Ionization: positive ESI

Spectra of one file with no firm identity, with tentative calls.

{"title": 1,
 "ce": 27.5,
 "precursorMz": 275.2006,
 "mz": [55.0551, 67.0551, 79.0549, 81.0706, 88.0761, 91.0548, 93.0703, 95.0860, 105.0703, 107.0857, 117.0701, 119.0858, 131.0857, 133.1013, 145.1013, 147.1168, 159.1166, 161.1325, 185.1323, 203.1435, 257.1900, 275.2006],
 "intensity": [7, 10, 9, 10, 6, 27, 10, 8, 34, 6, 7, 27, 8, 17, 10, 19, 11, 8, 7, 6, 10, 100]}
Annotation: Precursor loses H2O to 257.1900. By mass alone: 161.1325 C12H17+, 147.1168 C11H15+, 145.1013 C11H13+, 133.1013 C10H13+, 131.0857 C10H11+, 119.0858 C9H11+, 117.0701 C9H9+, 107.0857 C8H11+, 105.0703 C8H9+, 95.0860 C7H11+, 93.0703 C7H9+, 91.0548 C7H7+.

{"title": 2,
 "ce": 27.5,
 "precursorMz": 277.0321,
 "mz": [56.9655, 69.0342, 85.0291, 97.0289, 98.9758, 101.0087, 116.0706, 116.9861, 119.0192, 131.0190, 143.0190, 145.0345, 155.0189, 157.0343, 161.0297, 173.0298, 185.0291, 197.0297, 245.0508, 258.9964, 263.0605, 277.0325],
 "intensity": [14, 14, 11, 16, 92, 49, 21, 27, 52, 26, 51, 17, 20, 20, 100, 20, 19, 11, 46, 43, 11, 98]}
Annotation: By mass alone: 116.0706 C5H10NO2+, 97.0289 C5H5O2+.

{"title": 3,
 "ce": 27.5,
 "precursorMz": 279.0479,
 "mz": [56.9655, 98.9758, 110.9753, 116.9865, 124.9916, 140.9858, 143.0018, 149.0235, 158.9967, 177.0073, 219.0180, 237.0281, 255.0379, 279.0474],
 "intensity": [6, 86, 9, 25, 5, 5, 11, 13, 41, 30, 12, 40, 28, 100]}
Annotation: Likely calcium adduct ion: CaC5H16N2O7Na+.

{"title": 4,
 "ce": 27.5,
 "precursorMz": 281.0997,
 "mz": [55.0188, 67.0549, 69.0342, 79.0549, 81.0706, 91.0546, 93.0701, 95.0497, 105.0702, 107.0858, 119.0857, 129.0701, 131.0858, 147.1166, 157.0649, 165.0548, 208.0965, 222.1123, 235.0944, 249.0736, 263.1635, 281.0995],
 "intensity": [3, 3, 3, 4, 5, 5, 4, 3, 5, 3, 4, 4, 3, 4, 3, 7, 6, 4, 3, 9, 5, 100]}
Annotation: Best ion formula, uncertain: C12H18NaO6+.
Fragment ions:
55.0188: C3H3O+
67.0549: C5H7+
69.0342: C4H5O+
79.0549: C6H7+
81.0706: C6H9+
91.0546: C7H7+
93.0701: C7H9+
95.0497: C6H7O+
105.0702: C8H9+
107.0858: C8H11+
119.0857: C9H11+
129.0701: C10H9+
131.0858: C10H11+
157.0649: C11H9O+
165.0548: C9H9O3+
235.0944: C11H16NaO4+ (loss of CH2O2)
249.0736: C11H14NaO5+ (loss of CH4O)
281.0995: C12H18NaO6+ (precursor)

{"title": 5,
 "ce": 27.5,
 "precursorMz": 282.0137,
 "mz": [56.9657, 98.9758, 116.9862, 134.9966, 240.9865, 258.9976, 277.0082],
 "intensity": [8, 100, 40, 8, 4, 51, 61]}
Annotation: Likely calcium adduct ion: CaC6H12NO9+.

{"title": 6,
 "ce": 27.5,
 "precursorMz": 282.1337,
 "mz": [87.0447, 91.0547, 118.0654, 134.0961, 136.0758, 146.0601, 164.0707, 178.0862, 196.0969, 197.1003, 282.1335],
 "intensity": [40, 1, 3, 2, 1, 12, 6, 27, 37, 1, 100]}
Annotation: [M+H]+ of C14H19NO5; best candidate, uncertain: Sanfetrinem, COC1CCCC2C1=C(C(=O)O)N1C(=O)C(C(C)O)C21.
Structure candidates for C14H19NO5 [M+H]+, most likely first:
Sanfetrinem, COC1CCCC2C1=C(C(=O)O)N1C(=O)C(C(C)O)C21: 0.52
COC1CCC2C(=C(C(=O)O)N3C(=O)C(C(C)O)C23)C1: 0.08
something else: 0.40
Fragment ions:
87.0447: C4H7O2+
118.0654: C8H8N+
146.0601: C9H8NO+
164.0707: C9H10NO2+
178.0862: C10H12NO2+
196.0969: C10H14NO3+ (loss of C4H6O2)
282.1335: C14H20NO5+ (precursor)

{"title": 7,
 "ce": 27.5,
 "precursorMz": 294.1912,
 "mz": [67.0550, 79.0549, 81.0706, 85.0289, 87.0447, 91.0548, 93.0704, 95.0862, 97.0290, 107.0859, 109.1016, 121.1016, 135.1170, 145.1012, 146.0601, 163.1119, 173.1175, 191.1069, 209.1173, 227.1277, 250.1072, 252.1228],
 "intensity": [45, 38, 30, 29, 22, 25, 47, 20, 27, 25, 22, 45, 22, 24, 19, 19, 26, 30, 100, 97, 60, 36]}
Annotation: Ion C13H28NO6+, likely [M+NH4]+ of C13H24O6; structure open.
Fragment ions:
67.0550: C5H7+
79.0549: C6H7+
81.0706: C6H9+
85.0289: C4H5O2+
87.0447: C4H7O2+
91.0548: C7H7+
93.0704: C7H9+
95.0862: C7H11+
97.0290: C5H5O2+
107.0859: C8H11+
109.1016: C8H13+
121.1016: C9H13+
135.1170: C10H15+
145.1012: C11H13+
163.1119: C11H15O+
173.1175: C9H17O3+
191.1069: C12H15O2+
209.1173: C12H17O3+ (loss of CH11NO3)
227.1277: C12H19O4+ (loss of CH9NO2)

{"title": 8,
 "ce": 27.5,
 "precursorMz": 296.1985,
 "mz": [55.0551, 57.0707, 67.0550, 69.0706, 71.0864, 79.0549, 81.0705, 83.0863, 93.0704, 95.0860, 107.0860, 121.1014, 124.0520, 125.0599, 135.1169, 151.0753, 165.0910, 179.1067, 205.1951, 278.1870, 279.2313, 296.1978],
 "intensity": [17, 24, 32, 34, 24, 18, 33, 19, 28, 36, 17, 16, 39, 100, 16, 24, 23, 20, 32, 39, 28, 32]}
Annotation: By mass alone: 135.1169 C10H15+, 125.0599 C7H9O2+, 121.1014 C9H13+, 107.0860 C8H11+, 95.0860 C7H11+, 93.0704 C7H9+, 81.0705 C6H9+.

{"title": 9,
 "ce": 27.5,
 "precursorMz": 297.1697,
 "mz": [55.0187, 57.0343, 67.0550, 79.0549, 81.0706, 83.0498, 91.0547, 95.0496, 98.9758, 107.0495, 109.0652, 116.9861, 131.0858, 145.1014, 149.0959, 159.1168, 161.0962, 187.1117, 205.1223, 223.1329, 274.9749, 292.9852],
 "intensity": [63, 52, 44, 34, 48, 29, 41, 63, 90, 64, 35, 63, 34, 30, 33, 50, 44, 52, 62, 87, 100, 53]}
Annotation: Best ion formula, uncertain: C16H25O5+.
Fragment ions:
55.0187: C3H3O+
57.0343: C3H5O+
67.0550: C5H7+
79.0549: C6H7+
81.0706: C6H9+
83.0498: C5H7O+
91.0547: C7H7+
95.0496: C6H7O+
107.0495: C7H7O+
109.0652: C7H9O+
131.0858: C10H11+
145.1014: C11H13+
149.0959: C10H13O+
159.1168: C12H15+
161.0962: C11H13O+
187.1117: C13H15O+
205.1223: C13H17O2+ (loss of C3H8O3)
223.1329: C13H19O3+ (loss of C3H6O2)

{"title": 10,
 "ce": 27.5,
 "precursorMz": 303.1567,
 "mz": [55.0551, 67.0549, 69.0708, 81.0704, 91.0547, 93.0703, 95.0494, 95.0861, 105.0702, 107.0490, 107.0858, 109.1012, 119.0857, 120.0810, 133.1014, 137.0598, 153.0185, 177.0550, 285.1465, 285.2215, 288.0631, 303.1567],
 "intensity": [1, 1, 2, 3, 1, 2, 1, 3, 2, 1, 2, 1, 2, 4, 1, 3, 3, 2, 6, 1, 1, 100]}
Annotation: Precursor loses H2O to 285.1465. By mass alone: 133.1014 C10H13+, 120.0810 C8H10N+, 119.0857 C9H11+, 109.1012 C8H13+, 107.0858 C8H11+, 107.0490 C7H7O+, 105.0702 C8H9+, 95.0861 C7H11+, 95.0494 C6H7O+, 93.0703 C7H9+, 91.0547 C7H7+, 81.0704 C6H9+.

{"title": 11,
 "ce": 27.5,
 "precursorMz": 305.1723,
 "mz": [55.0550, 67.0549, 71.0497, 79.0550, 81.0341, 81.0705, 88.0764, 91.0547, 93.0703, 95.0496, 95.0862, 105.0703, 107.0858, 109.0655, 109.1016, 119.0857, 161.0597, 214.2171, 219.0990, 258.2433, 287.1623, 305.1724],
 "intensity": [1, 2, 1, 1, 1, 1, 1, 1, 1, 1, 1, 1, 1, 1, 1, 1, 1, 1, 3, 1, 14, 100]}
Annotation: Best ion formula, uncertain: C16H26NaO4+.
Fragment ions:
55.0550: C4H7+
67.0549: C5H7+
71.0497: C4H7O+
79.0550: C6H7+
81.0341: C5H5O+
81.0705: C6H9+
91.0547: C7H7+
93.0703: C7H9+
95.0496: C6H7O+
95.0862: C7H11+
105.0703: C8H9+
107.0858: C8H11+
109.0655: C7H9O+
109.1016: C8H13+
119.0857: C9H11+
161.0597: C10H9O2+
219.0990: C11H16NaO3+ (loss of C5H10O)
287.1623: C16H24NaO3+ (loss of H2O)
305.1724: C16H26NaO4+ (precursor)

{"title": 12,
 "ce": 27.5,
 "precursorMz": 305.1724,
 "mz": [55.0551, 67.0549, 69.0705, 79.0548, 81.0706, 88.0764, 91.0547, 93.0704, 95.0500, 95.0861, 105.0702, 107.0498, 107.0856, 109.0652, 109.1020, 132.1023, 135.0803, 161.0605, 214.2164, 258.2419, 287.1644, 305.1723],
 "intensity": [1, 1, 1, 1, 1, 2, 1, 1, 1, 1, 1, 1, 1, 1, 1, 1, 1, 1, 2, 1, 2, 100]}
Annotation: By mass alone: 135.0803 C9H11O+, 132.1023 C6H14NO2+, 109.0652 C7H9O+, 107.0856 C8H11+, 107.0498 C7H7O+, 105.0702 C8H9+, 95.0861 C7H11+, 93.0704 C7H9+, 91.0547 C7H7+, 79.0548 C6H7+.

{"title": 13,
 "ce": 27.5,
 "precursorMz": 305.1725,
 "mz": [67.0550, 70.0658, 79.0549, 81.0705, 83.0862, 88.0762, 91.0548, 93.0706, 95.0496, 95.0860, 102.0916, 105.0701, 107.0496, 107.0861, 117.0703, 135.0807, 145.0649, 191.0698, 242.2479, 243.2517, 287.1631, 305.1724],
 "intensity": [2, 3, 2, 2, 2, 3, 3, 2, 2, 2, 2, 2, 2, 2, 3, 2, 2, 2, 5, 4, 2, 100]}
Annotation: Precursor loses H2O to 287.1631. By mass alone: 135.0807 C9H11O+, 107.0861 C8H11+, 107.0496 C7H7O+, 105.0701 C8H9+, 102.0916 C5H12NO+, 95.0860 C7H11+, 95.0496 C6H7O+, 91.0548 C7H7+, 88.0762 C4H10NO+, 81.0705 C6H9+, 79.0549 C6H7+.

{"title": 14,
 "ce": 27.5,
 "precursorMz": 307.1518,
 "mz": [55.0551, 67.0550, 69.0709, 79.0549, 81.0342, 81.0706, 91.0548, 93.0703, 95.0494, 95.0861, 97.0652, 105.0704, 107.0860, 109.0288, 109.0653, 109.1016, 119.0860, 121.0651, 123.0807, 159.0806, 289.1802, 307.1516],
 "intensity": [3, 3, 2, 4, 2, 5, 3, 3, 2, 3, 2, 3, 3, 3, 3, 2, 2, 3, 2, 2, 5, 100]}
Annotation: Ion C15H24NaO5+, likely [M+Na]+ of C15H24O5; structure open.
Fragment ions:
55.0551: C4H7+
67.0550: C5H7+
69.0709: C5H9+
79.0549: C6H7+
81.0342: C5H5O+
81.0706: C6H9+
91.0548: C7H7+
93.0703: C7H9+
95.0494: C6H7O+
95.0861: C7H11+
97.0652: C6H9O+
105.0704: C8H9+
107.0860: C8H11+
109.0288: C6H5O2+
109.0653: C7H9O+
109.1016: C8H13+
119.0860: C9H11+
121.0651: C8H9O+
123.0807: C8H11O+
159.0806: C11H11O+
307.1516: C15H24NaO5+ (precursor)

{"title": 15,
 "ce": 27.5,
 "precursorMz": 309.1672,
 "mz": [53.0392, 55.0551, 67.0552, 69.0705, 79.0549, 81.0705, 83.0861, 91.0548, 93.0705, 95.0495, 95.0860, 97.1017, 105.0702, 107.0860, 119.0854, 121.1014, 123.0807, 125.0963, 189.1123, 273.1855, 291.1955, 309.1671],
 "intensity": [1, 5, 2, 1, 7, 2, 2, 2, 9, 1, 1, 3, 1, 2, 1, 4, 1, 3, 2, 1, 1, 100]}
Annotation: Best ion formula, uncertain: C15H26NaO5+.
Fragment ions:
53.0392: C4H5+
55.0551: C4H7+
67.0552: C5H7+
69.0705: C5H9+
79.0549: C6H7+
81.0705: C6H9+
83.0861: C6H11+
91.0548: C7H7+
93.0705: C7H9+
95.0495: C6H7O+
95.0860: C7H11+
97.1017: C7H13+
105.0702: C8H9+
107.0860: C8H11+
119.0854: C9H11+
121.1014: C9H13+
123.0807: C8H11O+
125.0963: C8H13O+
189.1123: C9H17O4+
309.1671: C15H26NaO5+ (precursor)

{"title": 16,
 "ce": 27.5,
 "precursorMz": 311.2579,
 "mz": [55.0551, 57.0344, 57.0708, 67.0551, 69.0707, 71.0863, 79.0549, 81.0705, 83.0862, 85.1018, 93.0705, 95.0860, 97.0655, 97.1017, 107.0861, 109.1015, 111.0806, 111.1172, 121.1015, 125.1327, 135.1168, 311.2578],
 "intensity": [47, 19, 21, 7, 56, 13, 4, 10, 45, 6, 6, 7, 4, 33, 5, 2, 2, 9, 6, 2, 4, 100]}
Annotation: Tentatively the lipid MG 16:1 (C19H36O4, [M+H-H2O]+).
Fragment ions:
55.0551: C4H7+
57.0344: C3H5O+
57.0708: C4H9+
67.0551: C5H7+
69.0707: C5H9+
71.0863: C5H11+
79.0549: C6H7+
81.0705: C6H9+
83.0862: C6H11+
85.1018: C6H13+
93.0705: C7H9+
95.0860: C7H11+
97.0655: C6H9O+
97.1017: C7H13+
107.0861: C8H11+
111.1172: C8H15+
121.1015: C9H13+
135.1168: C10H15+
311.2578: C19H35O3+ (precursor)

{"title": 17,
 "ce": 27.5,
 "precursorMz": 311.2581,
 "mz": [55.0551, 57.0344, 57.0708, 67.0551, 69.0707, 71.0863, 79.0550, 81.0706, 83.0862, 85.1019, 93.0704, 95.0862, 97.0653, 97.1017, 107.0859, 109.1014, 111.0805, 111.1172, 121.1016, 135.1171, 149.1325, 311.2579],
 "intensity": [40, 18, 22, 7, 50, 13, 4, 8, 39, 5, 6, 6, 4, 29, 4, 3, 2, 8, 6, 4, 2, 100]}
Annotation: Tentatively the lipid MG 16:1 (C19H36O4, [M+H-H2O]+).
Fragment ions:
55.0551: C4H7+
57.0344: C3H5O+
57.0708: C4H9+
67.0551: C5H7+
69.0707: C5H9+
71.0863: C5H11+
79.0550: C6H7+
81.0706: C6H9+
83.0862: C6H11+
85.1019: C6H13+
93.0704: C7H9+
95.0862: C7H11+
97.0653: C6H9O+
97.1017: C7H13+
107.0859: C8H11+
109.1014: C8H13+
111.1172: C8H15+
121.1016: C9H13+
135.1171: C10H15+
311.2579: C19H35O3+ (precursor)

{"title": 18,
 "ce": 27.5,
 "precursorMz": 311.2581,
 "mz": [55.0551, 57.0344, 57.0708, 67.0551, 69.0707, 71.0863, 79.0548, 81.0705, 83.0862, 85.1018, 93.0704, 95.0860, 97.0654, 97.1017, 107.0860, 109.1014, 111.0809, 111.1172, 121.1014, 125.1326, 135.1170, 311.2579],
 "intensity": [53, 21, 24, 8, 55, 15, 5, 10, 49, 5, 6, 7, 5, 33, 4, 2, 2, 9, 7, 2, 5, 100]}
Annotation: Tentatively the lipid MG 16:1 (C19H36O4, [M+H-H2O]+).
Fragment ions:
55.0551: C4H7+
57.0344: C3H5O+
57.0708: C4H9+
67.0551: C5H7+
69.0707: C5H9+
71.0863: C5H11+
79.0548: C6H7+
81.0705: C6H9+
83.0862: C6H11+
85.1018: C6H13+
93.0704: C7H9+
95.0860: C7H11+
97.0654: C6H9O+
97.1017: C7H13+
107.0860: C8H11+
109.1014: C8H13+
111.1172: C8H15+
121.1014: C9H13+
135.1170: C10H15+
311.2579: C19H35O3+ (precursor)

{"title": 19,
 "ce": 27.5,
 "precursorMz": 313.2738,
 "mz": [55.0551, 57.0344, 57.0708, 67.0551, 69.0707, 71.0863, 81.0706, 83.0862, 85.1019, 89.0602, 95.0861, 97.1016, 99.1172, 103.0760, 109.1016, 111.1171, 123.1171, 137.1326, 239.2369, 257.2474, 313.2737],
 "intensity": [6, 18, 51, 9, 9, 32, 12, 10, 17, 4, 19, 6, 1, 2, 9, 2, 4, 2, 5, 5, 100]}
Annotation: Probably MG 16:0, C19H38O4, as [M+H-H2O]+.
Fragment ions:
55.0551: C4H7+
57.0344: C3H5O+
57.0708: C4H9+
67.0551: C5H7+
69.0707: C5H9+
71.0863: C5H11+
81.0706: C6H9+
83.0862: C6H11+
85.1019: C6H13+
95.0861: C7H11+
97.1016: C7H13+
109.1016: C8H13+
123.1171: C9H15+
239.2369: C16H31O+ (loss of C3H6O2)
257.2474: C16H33O2+ (loss of C3H4O)
313.2737: C19H37O3+ (precursor)

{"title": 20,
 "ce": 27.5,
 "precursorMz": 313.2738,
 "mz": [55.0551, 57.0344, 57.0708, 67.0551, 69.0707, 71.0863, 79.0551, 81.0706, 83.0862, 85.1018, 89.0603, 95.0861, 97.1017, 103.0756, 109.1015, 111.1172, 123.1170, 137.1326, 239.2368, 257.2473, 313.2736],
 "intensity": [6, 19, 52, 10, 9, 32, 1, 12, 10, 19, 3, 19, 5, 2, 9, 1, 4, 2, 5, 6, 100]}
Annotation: Probably MG 16:0, C19H38O4, as [M+H-H2O]+.
Fragment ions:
55.0551: C4H7+
57.0344: C3H5O+
57.0708: C4H9+
67.0551: C5H7+
69.0707: C5H9+
71.0863: C5H11+
81.0706: C6H9+
83.0862: C6H11+
85.1018: C6H13+
95.0861: C7H11+
97.1017: C7H13+
103.0756: C5H11O2+
109.1015: C8H13+
123.1170: C9H15+
239.2368: C16H31O+ (loss of C3H6O2)
257.2473: C16H33O2+ (loss of C3H4O)
313.2736: C19H37O3+ (precursor)

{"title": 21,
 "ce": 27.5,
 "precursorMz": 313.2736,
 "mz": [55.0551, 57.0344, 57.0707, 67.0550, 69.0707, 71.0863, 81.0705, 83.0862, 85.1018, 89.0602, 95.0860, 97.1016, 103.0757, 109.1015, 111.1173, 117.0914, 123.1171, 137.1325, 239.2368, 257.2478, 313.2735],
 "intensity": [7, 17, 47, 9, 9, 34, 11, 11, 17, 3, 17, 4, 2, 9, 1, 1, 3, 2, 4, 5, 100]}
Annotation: Probably MG 16:0, C19H38O4, as [M+H-H2O]+.
Fragment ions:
55.0551: C4H7+
57.0344: C3H5O+
57.0707: C4H9+
67.0550: C5H7+
69.0707: C5H9+
71.0863: C5H11+
81.0705: C6H9+
83.0862: C6H11+
85.1018: C6H13+
95.0860: C7H11+
97.1016: C7H13+
109.1015: C8H13+
123.1171: C9H15+
239.2368: C16H31O+ (loss of C3H6O2)
257.2478: C16H33O2+ (loss of C3H4O)
313.2735: C19H37O3+ (precursor)

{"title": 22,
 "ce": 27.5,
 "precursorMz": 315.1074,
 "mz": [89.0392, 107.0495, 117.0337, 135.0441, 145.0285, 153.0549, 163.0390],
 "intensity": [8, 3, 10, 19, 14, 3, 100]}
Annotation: Tentatively O=C(C=Cc1ccc(O)c(O)c1)OCC(O)C(O)C(O)CO or a related isomer (C14H18O8, [M+H]+).
Structure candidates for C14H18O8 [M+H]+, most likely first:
O=C(C=Cc1ccc(O)c(O)c1)OCC(O)C(O)C(O)CO: 0.39
something else: 0.61
Fragment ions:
89.0392: C7H5+
117.0337: C8H5O+
135.0441: C8H7O2+
145.0285: C9H5O2+
163.0390: C9H7O3+
